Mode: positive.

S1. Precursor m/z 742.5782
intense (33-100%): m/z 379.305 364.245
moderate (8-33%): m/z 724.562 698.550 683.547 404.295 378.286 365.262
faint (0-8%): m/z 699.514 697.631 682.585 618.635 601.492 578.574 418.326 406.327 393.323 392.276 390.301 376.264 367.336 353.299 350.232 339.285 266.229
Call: Best ion formula, uncertain: C42H81NO7P+. This scan alone may not settle the call. RT 1368 s.

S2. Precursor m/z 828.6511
intense (33-100%): m/z 184.053
moderate (8-33%): m/z 785.597 [C44H84NO8P+•] 784.637 768.617
faint (0-8%): m/z 810.777 783.659 770.679 769.722 767.508 705.724 704.726 687.640 686.621 645.679 644.668 564.408 546.453
Call: Best ion formula, uncertain: C47H91NO8P+. (p = 0.57). RT 1374 s.

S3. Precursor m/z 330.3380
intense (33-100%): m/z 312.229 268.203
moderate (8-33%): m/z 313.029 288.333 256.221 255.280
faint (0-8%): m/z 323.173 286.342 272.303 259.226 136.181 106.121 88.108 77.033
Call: Best ion formula, uncertain: C20H44NO2+. Some main peaks are unassigned, so the spectrum may be mixed. RT 1394 s.

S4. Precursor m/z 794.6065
intense (33-100%): m/z 735.534 [C41H77NaO7P+ (loss of C3H9N)] 146.982 [C2H5NaO4P+]
moderate (8-33%): m/z 794.608 [C44H86NNaO7P+ (precursor)] 611.540 [C39H72NaO3+] 589.558 307.301 [C21H39O+] 279.270 [C19H35O+]
faint (0-8%): m/z 751.528 653.551 631.569 293.285 261.259 164.009 [C2H8NNaO4P+] 149.133 137.133 135.118 [C10H15+] 123.117 121.102 [C9H13+] 120.967 111.117 109.102 [C8H13+] 107.086 97.102 [C7H13+] 97.065 95.086 [C7H11+] 93.070
Call: Tentatively the lipid PC O-36:2 (C44H86NO7P, [M+Na]+). (p = 0.64). RT 1371 s.

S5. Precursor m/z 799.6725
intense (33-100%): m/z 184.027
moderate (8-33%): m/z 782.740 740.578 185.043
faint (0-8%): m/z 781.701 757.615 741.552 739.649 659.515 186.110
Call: Best ion formula, uncertain: C46H92N2O6P+. This scan alone may not settle the call. RT 1372 s.

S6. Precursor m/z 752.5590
intense (33-100%): m/z 709.518 [C39H75NaO7P+ (loss of C2H5N)] 589.559 [C39H73O3+] 279.270 [C19H35O+] 164.009 [C2H8NNaO4P+] 120.967
moderate (8-33%): m/z 752.560 [C41H80NNaO7P+ (precursor)] 611.541 [C39H72NaO3+] 469.272 [C23H43NaO6P+] 417.240 [C19H39NaO6P+] 386.245 [C18H38NNaO4P+] 184.074 145.999 [C2H6NNaO3P+] 135.118 [C10H15+] 121.102 [C9H13+] 109.102 [C8H13+] 97.102 [C7H13+] 97.065 [C6H9O+] 95.086 [C7H11+]
faint (0-8%): m/z 629.552 [C39H74NaO4+] 293.286 [C20H37O+] 261.259 [C19H33+] 186.079 185.078 176.993 [C3H7NaO5P+] 123.118 [C9H15+] 111.117 [C8H15+] 107.086 [C8H11+] 93.070 [C7H9+]
Call: Best ion formula, uncertain: C41H80NNaO7P+. This scan alone may not settle the call. (p = 0.89). RT 1385 s.

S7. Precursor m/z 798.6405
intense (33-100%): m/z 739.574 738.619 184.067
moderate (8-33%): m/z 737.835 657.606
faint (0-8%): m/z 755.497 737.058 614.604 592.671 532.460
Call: Ion formula C46H89NO7P+; adduct and structure open. This scan alone may not settle the call. RT 1378 s.

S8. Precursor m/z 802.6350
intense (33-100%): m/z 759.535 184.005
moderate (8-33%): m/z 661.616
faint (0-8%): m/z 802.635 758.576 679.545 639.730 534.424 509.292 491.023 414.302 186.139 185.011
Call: Best ion formula, uncertain: C45H89NO8P+. Some main peaks are unassigned, so the spectrum may be mixed. RT 1379 s.

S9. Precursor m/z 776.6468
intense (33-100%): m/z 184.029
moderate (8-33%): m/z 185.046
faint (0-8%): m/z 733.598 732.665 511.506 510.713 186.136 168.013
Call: Best ion formula, uncertain: C44H89NO7P+. The selected precursor is its M+2 isotope peak. (p = 0.51). RT 1391 s.

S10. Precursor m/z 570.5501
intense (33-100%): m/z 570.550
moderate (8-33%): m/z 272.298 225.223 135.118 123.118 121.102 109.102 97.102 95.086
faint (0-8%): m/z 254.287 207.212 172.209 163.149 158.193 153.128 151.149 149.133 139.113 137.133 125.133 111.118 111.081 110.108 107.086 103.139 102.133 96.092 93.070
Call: Fragments with one fitting formula: 163.149 C12H19+, 153.128 C10H17O+, 151.149 C11H19+, 149.133 C11H17+, 139.113 C9H15O+, 137.133 C10H17+, 135.118 C10H15+, 125.133 C9H17+, 123.118 C9H15+, 121.102 C9H13+, 111.118 C8H15+, 109.102 C8H13+, 107.086 C8H11+, 97.102 C7H13+, 95.086 C7H11+, 93.070 C7H9+. RT 1370 s.

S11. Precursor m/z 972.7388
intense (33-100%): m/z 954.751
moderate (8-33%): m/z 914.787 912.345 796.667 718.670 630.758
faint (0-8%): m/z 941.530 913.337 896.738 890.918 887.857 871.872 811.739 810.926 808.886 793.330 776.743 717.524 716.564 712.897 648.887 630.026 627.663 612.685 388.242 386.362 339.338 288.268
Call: Best ion formula, uncertain: C54H102NO13+. This scan alone may not settle the call. RT 1392 s.

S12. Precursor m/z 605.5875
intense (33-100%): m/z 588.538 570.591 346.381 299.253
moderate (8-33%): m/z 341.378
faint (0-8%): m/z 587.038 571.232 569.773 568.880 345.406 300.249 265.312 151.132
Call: Reads as inorganic or metal-containing ion. This scan alone may not settle the call. (p = 0.78). RT 1370 s.

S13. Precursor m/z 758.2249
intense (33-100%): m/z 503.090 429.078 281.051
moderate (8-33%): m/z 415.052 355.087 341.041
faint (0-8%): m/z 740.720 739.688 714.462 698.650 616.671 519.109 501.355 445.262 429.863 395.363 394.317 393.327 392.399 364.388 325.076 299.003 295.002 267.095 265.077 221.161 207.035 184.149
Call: Reads as siloxane background ion. (p = 0.95). RT 1380 s.

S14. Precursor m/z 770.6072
intense (33-100%): m/z 711.534 [C39H77NaO7P+ (loss of C3H9N)]
moderate (8-33%): m/z 770.608 [C42H86NNaO7P+ (precursor)] 587.540 565.559 [C37H73O3+] 146.983 [C2H5NaO4P+]
faint (0-8%): m/z 184.075
Call: C42H86NNaO7P+; most likely C42H86NO7P as [M+Na]+. No structure assigned. (p = 0.87). RT 1377 s.

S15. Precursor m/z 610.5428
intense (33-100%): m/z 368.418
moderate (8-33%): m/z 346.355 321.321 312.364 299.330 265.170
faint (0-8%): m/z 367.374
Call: Best ion formula, uncertain: C37H72NO5+. This scan alone may not settle the call. RT 1370 s.

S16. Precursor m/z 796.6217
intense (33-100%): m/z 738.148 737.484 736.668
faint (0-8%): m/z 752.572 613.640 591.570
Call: Best ion formula, uncertain: C44H88NNaO7P+. This scan alone may not settle the call. Some main peaks are unassigned, so the spectrum may be mixed. RT 1381 s.

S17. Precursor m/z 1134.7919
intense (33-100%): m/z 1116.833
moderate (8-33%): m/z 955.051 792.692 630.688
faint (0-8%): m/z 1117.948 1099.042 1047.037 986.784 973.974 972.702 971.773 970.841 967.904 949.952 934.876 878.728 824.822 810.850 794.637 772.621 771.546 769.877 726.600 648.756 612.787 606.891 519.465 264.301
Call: Best ion formula, uncertain: C60H112NO18+. This scan alone may not settle the call. Some main peaks are unassigned, so the spectrum may be mixed. RT 1373 s.

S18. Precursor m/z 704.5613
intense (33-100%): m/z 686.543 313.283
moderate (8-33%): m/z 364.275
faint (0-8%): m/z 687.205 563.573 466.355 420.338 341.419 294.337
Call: Best ion formula, uncertain: C39H79NO7P+. This scan alone may not settle the call. Some main peaks are unassigned, so the spectrum may be mixed. RT 1386 s.

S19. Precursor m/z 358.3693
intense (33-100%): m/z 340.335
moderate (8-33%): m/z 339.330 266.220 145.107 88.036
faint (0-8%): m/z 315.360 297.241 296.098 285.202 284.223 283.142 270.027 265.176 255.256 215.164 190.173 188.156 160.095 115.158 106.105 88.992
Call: Tentatively Butyl stearate, CCCCCCCCCCCCCCCCCC(=O)OCCCC or a related isomer (C22H44O2, [M+NH4]+). (p = 0.60). RT 1384 s.
Candidates for C22H44O2 [M+NH4]+, with the chance of each: Butyl stearate, CCCCCCCCCCCCCCCCCC(=O)OCCCC, p=19% | behenic-acid, CCCCCCCCCCCCCCCCCCCCCC(=O)O, p=8% | Decyl laurate, CCCCCCCCCCCC(=O)OCCCCCCCCCC, p=4% | dodecyl decanoate, CCCCCCCCCCCCOC(=O)CCCCCCCCC, p=3% | hexadecyl hexanoate, CCCCCCCCCCCCCCCCOC(=O)CCCCC, p=3% | not listed, p=63%

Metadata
Species: Homo sapiens
Mass spectrometer: LTQ Orbitrap Velos
Strain: HEK293T
Time: 48 h
Material: cells
Dataset: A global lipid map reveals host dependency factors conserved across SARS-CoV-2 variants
